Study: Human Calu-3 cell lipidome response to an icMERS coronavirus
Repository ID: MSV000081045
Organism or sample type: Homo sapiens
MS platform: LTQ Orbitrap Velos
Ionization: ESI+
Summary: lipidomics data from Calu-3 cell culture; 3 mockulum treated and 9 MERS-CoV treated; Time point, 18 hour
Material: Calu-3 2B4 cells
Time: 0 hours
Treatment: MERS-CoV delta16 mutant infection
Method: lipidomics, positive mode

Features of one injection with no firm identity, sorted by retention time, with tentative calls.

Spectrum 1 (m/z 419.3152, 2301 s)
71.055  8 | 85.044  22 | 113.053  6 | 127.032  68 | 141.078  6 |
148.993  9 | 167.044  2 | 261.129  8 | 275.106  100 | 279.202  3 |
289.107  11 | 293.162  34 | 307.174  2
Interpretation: Best ion formula, uncertain: C26H43O4+. A better scan would help confirm this. Much of the strong signal is not assigned to this ion.

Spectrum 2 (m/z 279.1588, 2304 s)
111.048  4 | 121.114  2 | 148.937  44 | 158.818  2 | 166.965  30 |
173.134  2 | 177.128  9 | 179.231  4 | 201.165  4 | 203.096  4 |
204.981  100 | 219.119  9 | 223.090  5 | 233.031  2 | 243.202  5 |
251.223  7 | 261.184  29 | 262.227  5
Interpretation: Composition C16H23O4+; not identified further. A better scan would help confirm this. Much of the strong signal is not assigned to this ion.

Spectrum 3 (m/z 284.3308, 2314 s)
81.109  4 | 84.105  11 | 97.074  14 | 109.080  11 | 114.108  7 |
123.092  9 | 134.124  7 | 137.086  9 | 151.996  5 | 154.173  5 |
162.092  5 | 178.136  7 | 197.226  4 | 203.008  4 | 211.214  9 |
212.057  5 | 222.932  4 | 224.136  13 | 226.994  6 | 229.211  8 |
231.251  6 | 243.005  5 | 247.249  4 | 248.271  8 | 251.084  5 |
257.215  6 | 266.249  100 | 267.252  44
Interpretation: Best ion formula, uncertain: C19H42N+.

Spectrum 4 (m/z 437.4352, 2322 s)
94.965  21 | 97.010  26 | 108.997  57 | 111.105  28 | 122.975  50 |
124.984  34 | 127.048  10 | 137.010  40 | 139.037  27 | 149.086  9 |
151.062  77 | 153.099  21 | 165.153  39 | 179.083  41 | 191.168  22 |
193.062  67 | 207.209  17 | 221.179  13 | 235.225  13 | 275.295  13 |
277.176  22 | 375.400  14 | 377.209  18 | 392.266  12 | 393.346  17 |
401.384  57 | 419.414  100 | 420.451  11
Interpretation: Composition C29H57O2+; not identified further. A better scan would help confirm this. Much of the strong signal is not assigned to this ion.

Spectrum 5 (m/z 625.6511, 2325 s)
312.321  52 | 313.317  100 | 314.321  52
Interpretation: Best ion formula, uncertain: C40H83N2O2+. What was isolated is the M+2 isotope of that ion.

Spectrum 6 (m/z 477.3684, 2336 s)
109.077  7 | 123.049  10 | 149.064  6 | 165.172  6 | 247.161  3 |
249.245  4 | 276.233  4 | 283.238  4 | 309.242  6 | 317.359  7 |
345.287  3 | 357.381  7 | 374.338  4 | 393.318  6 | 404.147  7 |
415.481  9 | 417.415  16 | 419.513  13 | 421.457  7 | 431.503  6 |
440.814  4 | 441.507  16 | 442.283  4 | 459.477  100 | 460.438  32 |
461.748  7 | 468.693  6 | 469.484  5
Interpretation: Best ion formula, uncertain: C28H49N2O4+. A better scan would help confirm this. Much of the strong signal is not assigned to this ion.

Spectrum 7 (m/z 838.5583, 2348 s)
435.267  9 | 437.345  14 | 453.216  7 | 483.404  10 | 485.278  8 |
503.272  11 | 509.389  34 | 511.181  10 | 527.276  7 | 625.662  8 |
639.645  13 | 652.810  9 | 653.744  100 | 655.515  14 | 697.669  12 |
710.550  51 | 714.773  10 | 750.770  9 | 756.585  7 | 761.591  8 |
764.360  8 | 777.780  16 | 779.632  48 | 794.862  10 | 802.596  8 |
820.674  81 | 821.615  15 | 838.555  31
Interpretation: Best ion formula, uncertain: C46H81NO10P+. A better scan would help confirm this. Much of the strong signal is not assigned to this ion.

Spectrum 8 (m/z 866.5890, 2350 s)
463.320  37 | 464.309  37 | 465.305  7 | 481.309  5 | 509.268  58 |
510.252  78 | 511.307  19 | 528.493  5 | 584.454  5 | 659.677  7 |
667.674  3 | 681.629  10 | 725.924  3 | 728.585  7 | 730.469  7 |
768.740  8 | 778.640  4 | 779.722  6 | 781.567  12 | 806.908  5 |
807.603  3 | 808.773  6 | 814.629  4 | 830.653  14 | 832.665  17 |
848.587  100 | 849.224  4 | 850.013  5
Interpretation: Best ion formula, uncertain: C48H85NO10P+.

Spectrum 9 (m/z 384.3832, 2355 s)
103.075  4 | 323.331  100 C22H43O+ (C2H7NO lost) | 366.373  24 C24H48NO+ (H2O lost) | 384.382  20 C24H50NO2+ (precursor)
Interpretation: Likely formula C24H49NO2 ([M+H]+, ion C24H50NO2+). Estimated probability 0.73.
Structure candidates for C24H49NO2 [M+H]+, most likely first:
- NAE 22:0, CCCCCCCCCCCCCCCCCCCCCC(=O)NCCO 16%
- something else 84%

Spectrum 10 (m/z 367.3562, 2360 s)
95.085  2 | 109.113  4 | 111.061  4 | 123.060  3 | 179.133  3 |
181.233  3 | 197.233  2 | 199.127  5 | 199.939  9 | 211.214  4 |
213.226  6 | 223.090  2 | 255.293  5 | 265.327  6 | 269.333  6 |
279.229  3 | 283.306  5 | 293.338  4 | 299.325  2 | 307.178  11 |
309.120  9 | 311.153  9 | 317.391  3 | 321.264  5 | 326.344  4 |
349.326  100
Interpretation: Composition C24H47O2+; not identified further. A better scan would help confirm this. Much of the strong signal is not assigned to this ion.

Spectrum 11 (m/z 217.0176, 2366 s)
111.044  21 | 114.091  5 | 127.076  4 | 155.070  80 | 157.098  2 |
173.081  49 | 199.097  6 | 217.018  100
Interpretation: Fragments with one fitting formula: 111.044 C6H7O2+.

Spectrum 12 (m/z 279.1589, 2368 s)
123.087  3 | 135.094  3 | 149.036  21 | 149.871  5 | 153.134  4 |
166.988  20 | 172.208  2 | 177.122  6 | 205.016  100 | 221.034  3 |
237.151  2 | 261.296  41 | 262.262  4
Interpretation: Composition C16H23O4+; not identified further. A better scan would help confirm this. Much of the strong signal is not assigned to this ion.

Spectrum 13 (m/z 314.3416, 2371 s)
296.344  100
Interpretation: Best ion formula, uncertain: C20H44NO+. A better scan would help confirm this.

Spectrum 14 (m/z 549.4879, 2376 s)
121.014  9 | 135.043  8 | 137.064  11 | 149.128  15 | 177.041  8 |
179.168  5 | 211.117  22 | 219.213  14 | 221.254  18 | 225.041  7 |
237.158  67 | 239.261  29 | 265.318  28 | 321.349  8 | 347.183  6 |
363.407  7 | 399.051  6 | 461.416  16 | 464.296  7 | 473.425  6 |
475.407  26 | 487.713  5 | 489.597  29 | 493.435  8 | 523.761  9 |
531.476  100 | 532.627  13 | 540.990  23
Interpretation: Best ion formula, uncertain: C35H65O4+.

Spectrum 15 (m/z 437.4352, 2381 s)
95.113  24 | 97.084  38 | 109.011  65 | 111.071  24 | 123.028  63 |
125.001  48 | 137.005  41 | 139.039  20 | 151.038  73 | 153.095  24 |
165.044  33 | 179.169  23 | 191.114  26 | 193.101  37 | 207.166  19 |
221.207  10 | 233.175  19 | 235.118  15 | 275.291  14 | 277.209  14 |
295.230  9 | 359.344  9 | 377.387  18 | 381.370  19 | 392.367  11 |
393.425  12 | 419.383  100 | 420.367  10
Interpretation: Best ion formula, uncertain: C29H57O2+. A better scan would help confirm this. Much of the strong signal is not assigned to this ion.

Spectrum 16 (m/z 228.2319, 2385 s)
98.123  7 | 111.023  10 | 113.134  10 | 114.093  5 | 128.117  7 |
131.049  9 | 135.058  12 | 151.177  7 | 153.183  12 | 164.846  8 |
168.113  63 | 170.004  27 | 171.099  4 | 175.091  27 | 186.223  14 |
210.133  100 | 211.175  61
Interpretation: Best ion formula, uncertain: C14H30NO+. A better scan would help confirm this. Much of the strong signal is not assigned to this ion.

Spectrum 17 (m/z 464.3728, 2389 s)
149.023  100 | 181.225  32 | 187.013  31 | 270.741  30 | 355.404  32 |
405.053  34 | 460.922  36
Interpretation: Composition C28H50NO4+; not identified further.

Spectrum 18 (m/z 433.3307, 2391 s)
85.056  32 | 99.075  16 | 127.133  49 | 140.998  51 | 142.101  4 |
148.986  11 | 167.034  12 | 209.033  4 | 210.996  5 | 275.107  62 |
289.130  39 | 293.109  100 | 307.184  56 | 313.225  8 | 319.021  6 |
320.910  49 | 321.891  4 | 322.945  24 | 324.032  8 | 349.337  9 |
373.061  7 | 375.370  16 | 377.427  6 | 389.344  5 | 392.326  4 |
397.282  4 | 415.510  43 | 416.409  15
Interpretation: Best ion formula, uncertain: C27H45O4+. Much of the strong signal is not assigned to this ion.

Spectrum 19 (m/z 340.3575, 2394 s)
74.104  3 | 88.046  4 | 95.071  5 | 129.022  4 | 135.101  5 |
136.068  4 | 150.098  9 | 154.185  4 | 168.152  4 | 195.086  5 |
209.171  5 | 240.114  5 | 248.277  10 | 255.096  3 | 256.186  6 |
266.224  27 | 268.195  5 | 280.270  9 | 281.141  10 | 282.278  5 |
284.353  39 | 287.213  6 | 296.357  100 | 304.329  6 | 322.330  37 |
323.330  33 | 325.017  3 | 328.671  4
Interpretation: Precursor loses NH3 to 323.330. Fragments with one fitting formula: 135.101 C6H15O3+.
